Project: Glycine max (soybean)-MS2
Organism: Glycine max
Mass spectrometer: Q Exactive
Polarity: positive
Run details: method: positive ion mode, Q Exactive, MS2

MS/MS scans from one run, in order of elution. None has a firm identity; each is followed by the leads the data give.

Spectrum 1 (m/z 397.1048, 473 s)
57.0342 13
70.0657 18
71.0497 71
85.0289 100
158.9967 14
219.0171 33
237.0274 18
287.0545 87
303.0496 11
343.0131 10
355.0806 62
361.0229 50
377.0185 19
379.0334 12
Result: Likely metal adduct ion. Estimated probability 0.51.

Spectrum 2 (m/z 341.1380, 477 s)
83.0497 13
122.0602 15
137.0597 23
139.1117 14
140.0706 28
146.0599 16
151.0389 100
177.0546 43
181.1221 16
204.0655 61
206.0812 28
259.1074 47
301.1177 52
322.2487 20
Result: Ion formula probably C20H21O5+. A better scan would help confirm this. Some main peaks are unassigned, so the spectrum may be mixed.

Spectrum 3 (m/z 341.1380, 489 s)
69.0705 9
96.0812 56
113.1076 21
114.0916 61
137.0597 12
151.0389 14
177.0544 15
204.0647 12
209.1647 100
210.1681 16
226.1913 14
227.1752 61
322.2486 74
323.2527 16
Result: Ion formula probably C20H21O5+. A better scan would help confirm this. Some main peaks are unassigned, so the spectrum may be mixed.

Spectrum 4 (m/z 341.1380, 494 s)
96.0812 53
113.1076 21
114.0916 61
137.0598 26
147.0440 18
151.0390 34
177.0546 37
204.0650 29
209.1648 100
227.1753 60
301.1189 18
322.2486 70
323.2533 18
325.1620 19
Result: Ion formula probably C20H21O5+. A better scan would help confirm this. Some main peaks are unassigned, so the spectrum may be mixed.

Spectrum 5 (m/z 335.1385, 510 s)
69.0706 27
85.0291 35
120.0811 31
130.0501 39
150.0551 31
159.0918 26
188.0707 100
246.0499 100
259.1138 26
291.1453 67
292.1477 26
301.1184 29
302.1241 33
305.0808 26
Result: Reads as calcium adduct ion (CaC14H26NO4Na+). Estimated probability 0.56.

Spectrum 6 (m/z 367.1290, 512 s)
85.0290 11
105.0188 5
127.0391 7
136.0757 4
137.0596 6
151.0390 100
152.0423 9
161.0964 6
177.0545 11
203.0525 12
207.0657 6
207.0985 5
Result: Ion formula probably C20H19N2O5+. Estimated probability 0.56.
Peak formulas, by exact mass: 85.0290: C4H5O2+; 105.0188: C3H5O4+; 127.0391: C6H7O3+; 136.0757: C8H10NO+; 137.0596: C8H9O2+; 151.0390: C8H7O3+; 161.0964: C11H13O+; 177.0545: C10H9O3+ (C10H10N2O2 lost); 207.0657: C11H11O4+ (C9H8N2O lost)

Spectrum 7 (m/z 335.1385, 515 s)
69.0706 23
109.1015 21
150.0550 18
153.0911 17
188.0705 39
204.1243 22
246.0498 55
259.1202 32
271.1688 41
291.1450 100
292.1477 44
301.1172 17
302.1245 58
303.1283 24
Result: Reads as calcium adduct ion (CaC14H26NO4Na+). Estimated probability 0.56.

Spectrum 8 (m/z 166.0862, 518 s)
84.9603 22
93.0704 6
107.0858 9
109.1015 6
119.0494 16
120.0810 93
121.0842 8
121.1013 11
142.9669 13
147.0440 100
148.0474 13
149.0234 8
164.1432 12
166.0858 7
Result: Likely formula C9H11NO2 ([M+H]+, ion C9H12NO2+). Some main peaks are unassigned, so the spectrum may be mixed.

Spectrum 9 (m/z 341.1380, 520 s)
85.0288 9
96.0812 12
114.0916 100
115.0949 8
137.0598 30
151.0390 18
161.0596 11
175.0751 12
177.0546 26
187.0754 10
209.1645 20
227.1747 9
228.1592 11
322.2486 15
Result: Ion formula C20H21O5+; adduct and structure open. A better scan would help confirm this. Some main peaks are unassigned, so the spectrum may be mixed.

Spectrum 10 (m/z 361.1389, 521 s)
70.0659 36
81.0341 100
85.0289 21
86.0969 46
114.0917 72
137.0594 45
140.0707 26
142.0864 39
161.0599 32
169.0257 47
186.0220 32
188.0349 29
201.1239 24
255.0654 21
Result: Ion formula probably C18H21N2O6+. The call may need more than this one scan. Estimated probability 0.54.
Peak formulas, by exact mass: 70.0659: C4H8N+; 81.0341: C5H5O+; 85.0289: C4H5O2+; 86.0969: C5H12N+; 114.0917: C6H12NO+; 137.0594: C8H9O2+; 140.0707: C7H10NO2+; 142.0864: C7H12NO2+; 161.0599: C10H9O2+; 188.0349: C10H6NO3+ (C8H15NO3 lost); 255.0654: C15H11O4+ (C3H10N2O2 lost)

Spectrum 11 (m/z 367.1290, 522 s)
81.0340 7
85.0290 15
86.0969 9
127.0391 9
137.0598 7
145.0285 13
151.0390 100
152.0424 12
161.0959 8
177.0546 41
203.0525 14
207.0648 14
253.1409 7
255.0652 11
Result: Ion formula probably C20H19N2O5+. Estimated probability 0.56.
Peak formulas, by exact mass: 81.0340: C5H5O+; 85.0290: C4H5O2+; 127.0391: C6H7O3+; 137.0598: C8H9O2+; 145.0285: C9H5O2+; 151.0390: C8H7O3+; 161.0959: C11H13O+; 177.0546: C10H9O3+ (C10H10N2O2 lost); 207.0648: C11H11O4+ (C9H8N2O lost); 255.0652: C15H11O4+ (C5H8N2O lost)

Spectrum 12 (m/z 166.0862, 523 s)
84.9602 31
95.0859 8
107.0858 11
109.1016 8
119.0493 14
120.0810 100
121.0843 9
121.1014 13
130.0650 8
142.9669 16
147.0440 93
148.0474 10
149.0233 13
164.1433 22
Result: Likely formula C9H11NO2 ([M+H]+, ion C9H12NO2+). Some main peaks are unassigned, so the spectrum may be mixed.

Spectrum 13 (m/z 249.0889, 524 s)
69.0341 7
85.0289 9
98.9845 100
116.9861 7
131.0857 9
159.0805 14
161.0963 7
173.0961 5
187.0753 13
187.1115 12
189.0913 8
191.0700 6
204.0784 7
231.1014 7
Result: Ion formula probably C12H13N2O4+. The call may need more than this one scan. Some main peaks are unassigned, so the spectrum may be mixed.

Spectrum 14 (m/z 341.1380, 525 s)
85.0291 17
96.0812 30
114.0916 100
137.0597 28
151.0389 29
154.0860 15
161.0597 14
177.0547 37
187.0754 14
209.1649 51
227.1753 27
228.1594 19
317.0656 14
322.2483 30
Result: Ion formula C20H21O5+; adduct and structure open. A better scan would help confirm this. Some main peaks are unassigned, so the spectrum may be mixed.

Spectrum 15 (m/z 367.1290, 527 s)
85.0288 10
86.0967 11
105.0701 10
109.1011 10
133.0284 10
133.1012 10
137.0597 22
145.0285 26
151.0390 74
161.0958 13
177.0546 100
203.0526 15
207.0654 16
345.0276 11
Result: Ion formula probably C20H19N2O5+. Estimated probability 0.56.
Peak formulas, by exact mass: 85.0288: C4H5O2+; 105.0701: C8H9+; 109.1011: C8H13+; 133.0284: C8H5O2+; 133.1012: C10H13+; 137.0597: C8H9O2+; 145.0285: C9H5O2+; 151.0390: C8H7O3+; 161.0958: C11H13O+; 177.0546: C10H9O3+ (C10H10N2O2 lost); 207.0654: C11H11O4+ (C9H8N2O lost)

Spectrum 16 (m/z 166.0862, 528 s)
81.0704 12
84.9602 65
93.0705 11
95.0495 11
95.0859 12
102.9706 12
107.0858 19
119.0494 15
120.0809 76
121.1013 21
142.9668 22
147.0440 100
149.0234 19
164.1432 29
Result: Likely formula C9H11NO2 ([M+H]+, ion C9H12NO2+). Some main peaks are unassigned, so the spectrum may be mixed.

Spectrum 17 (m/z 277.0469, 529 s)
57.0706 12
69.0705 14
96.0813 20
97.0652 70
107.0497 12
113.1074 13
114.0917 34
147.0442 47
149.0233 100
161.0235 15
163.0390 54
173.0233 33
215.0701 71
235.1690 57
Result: Ion formula probably C12H14KO5+. Estimated probability 0.64.
Peak formulas, by exact mass: 57.0706: C4H9+; 69.0705: C5H9+; 97.0652: C6H9O+ (C6H5KO4 lost); 107.0497: C7H7O+ (C5H7KO4 lost); 147.0442: C9H7O2+ (C3H7KO3 lost); 149.0233: C8H5O3+ (C4H9KO2 lost); 161.0235: C9H5O3+ (C3H9KO2 lost); 163.0390: C9H7O3+ (C3H7KO2 lost)

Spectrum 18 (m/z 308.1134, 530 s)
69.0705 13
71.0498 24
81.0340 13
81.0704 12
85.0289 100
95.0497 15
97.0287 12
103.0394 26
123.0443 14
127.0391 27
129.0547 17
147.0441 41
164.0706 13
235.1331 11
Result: Ion formula probably C15H18NO6+. Estimated probability 0.84.
Peak formulas, by exact mass: 69.0705: C5H9+; 71.0498: C4H7O+; 81.0340: C5H5O+; 81.0704: C6H9+; 85.0289: C4H5O2+; 95.0497: C6H7O+; 97.0287: C5H5O2+; 103.0394: C4H7O3+; 123.0443: C7H7O2+ (C8H11NO4 lost); 127.0391: C6H7O3+ (C9H11NO3 lost); 129.0547: C6H9O3+ (C9H9NO3 lost); 147.0441: C9H7O2+ (C6H11NO4 lost); 164.0706: C9H10NO2+ (C6H8O4 lost)

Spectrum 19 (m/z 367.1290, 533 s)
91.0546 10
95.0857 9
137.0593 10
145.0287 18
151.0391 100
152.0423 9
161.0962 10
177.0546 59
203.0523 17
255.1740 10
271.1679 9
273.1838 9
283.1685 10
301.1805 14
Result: Ion formula probably C20H19N2O5+. Estimated probability 0.56.
Peak formulas, by exact mass: 91.0546: C7H7+; 95.0857: C7H11+; 137.0593: C8H9O2+; 145.0287: C9H5O2+; 151.0391: C8H7O3+; 161.0962: C11H13O+; 177.0546: C10H9O3+ (C10H10N2O2 lost)

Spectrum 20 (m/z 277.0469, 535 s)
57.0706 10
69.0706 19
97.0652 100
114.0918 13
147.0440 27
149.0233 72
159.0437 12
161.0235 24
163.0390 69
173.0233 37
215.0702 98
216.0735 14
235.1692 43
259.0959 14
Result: Ion formula probably C12H14KO5+. Estimated probability 0.64.
Peak formulas, by exact mass: 57.0706: C4H9+; 69.0706: C5H9+; 97.0652: C6H9O+ (C6H5KO4 lost); 147.0440: C9H7O2+ (C3H7KO3 lost); 149.0233: C8H5O3+ (C4H9KO2 lost); 159.0437: C10H7O2+ (C2H7KO3 lost); 161.0235: C9H5O3+ (C3H9KO2 lost); 163.0390: C9H7O3+ (C3H7KO2 lost)

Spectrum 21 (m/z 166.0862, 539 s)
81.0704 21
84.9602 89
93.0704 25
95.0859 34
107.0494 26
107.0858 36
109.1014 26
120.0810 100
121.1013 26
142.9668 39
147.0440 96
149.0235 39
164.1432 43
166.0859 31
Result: Ion formula C9H12NO2+; adduct and structure open.

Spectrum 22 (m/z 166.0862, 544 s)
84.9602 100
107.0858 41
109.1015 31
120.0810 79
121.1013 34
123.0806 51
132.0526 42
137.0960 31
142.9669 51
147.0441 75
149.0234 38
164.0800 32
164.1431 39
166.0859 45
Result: Ion formula C9H12NO2+; adduct and structure open.

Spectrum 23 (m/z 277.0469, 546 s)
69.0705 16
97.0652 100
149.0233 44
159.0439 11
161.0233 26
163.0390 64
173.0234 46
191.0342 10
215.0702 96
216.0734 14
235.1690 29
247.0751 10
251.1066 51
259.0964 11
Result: Ion formula probably C12H14KO5+. Estimated probability 0.64.
Peak formulas, by exact mass: 69.0705: C5H9+; 97.0652: C6H9O+ (C6H5KO4 lost); 149.0233: C8H5O3+ (C4H9KO2 lost); 159.0439: C10H7O2+ (C2H7KO3 lost); 161.0233: C9H5O3+ (C3H9KO2 lost); 163.0390: C9H7O3+ (C3H7KO2 lost); 191.0342: C10H7O4+ (C2H7KO lost)

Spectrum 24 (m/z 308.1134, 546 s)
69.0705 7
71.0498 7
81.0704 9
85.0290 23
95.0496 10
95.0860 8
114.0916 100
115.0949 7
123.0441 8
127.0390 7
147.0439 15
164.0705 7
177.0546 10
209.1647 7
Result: Ion formula probably C15H18NO6+. Estimated probability 0.87.
Peak formulas, by exact mass: 69.0705: C5H9+; 71.0498: C4H7O+; 81.0704: C6H9+; 85.0290: C4H5O2+; 95.0496: C6H7O+; 95.0860: C7H11+; 114.0916: C6H12NO+ (C9H6O5 lost); 123.0441: C7H7O2+ (C8H11NO4 lost); 127.0390: C6H7O3+ (C9H11NO3 lost); 147.0439: C9H7O2+ (C6H11NO4 lost); 164.0705: C9H10NO2+ (C6H8O4 lost); 177.0546: C10H9O3+ (C5H9NO3 lost)

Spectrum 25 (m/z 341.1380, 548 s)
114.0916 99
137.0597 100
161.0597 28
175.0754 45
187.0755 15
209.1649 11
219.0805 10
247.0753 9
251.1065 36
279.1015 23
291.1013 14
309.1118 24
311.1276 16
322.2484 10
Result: Ion formula probably C20H21O5+. A better scan would help confirm this. Estimated probability 0.82.
Possible structures for C20H22O6 [M+H-H2O]+ (probability): pinoresinol, COc1cc(C2OCC3C(c4ccc(O)c(OC)c4)OCC23)ccc1O, p=11%; COc1ccc(C2OCC3C(c4ccc(OC)c(O)c4)OCC23)cc1O, p=4%; none of these, p=85%
Peak formulas, by exact mass: 137.0597: C8H9O2+; 161.0597: C10H9O2+ (C10H12O3 lost); 175.0754: C11H11O2+ (C9H10O3 lost); 187.0755: C12H11O2+ (C8H10O3 lost); 219.0805: C16H11O+ (C4H10O4 lost); 247.0753: C17H11O2+ (C3H10O3 lost); 251.1065: C17H15O2+ (C3H6O3 lost); 279.1015: C18H15O3+ (C2H6O2 lost); 291.1013: C19H15O3+ (CH6O2 lost); 309.1118: C19H17O4+ (CH4O lost); 311.1276: C19H19O4+ (CH2O lost)

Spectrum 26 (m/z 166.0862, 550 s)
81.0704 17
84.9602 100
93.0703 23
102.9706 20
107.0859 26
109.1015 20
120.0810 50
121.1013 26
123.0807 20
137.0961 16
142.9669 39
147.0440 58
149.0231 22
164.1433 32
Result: Ion formula probably C9H12NO2+. Some main peaks are unassigned, so the spectrum may be mixed.

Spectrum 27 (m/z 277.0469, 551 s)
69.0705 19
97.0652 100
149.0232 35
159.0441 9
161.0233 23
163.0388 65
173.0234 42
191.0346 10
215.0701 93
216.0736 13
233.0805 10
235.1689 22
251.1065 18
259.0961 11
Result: Ion formula probably C12H14KO5+. Estimated probability 0.64.
Peak formulas, by exact mass: 69.0705: C5H9+; 97.0652: C6H9O+ (C6H5KO4 lost); 149.0232: C8H5O3+ (C4H9KO2 lost); 159.0441: C10H7O2+ (C2H7KO3 lost); 161.0233: C9H5O3+ (C3H9KO2 lost); 163.0388: C9H7O3+ (C3H7KO2 lost); 191.0346: C10H7O4+ (C2H7KO lost)

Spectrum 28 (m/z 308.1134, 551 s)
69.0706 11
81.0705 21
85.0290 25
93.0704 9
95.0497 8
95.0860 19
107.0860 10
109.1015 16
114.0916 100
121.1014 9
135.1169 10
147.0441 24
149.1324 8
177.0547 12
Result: Ion formula probably C15H18NO6+. Estimated probability 0.87.
Peak formulas, by exact mass: 69.0706: C5H9+; 81.0705: C6H9+; 85.0290: C4H5O2+; 93.0704: C7H9+; 95.0497: C6H7O+; 95.0860: C7H11+; 107.0860: C8H11+; 109.1015: C8H13+ (C7H5NO6 lost); 114.0916: C6H12NO+ (C9H6O5 lost); 121.1014: C9H13+ (C6H5NO6 lost); 135.1169: C10H15+ (C5H3NO6 lost); 147.0441: C9H7O2+ (C6H11NO4 lost); 177.0547: C10H9O3+ (C5H9NO3 lost)

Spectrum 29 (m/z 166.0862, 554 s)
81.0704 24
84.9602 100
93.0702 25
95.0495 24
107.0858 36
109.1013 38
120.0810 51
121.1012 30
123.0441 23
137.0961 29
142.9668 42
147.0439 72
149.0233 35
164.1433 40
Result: Ion formula probably C9H12NO2+.
